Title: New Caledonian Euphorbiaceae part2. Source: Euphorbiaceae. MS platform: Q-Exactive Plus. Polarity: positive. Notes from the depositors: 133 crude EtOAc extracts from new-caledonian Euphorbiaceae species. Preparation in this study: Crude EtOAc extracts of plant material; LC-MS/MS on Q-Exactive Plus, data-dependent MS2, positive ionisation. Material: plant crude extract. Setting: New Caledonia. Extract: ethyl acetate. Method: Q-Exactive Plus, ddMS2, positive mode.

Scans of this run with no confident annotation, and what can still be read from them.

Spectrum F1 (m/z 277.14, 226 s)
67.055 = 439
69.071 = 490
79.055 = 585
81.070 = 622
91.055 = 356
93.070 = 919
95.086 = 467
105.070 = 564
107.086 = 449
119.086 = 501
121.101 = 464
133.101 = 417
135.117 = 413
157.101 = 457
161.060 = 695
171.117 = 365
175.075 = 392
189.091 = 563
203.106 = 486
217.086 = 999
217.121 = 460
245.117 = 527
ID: Low-mass fragments fit 135.117 C10H15+, 133.101 C10H13+, 119.086 C9H11+, 107.086 C8H11+, 105.070 C8H9+, 95.086 C7H11+, 93.070 C7H9+, 91.055 C7H7+, 81.070 C6H9+, 79.055 C6H7+, 69.071 C5H9+, 67.055 C5H7+.

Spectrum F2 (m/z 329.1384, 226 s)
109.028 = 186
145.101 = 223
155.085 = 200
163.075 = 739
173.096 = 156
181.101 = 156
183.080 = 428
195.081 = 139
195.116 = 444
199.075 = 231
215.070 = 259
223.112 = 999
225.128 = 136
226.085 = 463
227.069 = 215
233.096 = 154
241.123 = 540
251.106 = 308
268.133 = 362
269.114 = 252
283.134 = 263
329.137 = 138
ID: Low-mass fragments fit 155.085 C12H11+, 145.101 C11H13+.

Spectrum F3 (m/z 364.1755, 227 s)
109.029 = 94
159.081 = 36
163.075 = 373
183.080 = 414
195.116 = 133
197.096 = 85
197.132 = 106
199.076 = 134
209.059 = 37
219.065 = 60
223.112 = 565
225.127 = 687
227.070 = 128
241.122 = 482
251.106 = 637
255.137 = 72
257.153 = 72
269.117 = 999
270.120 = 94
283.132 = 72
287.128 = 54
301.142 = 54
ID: No annotation.
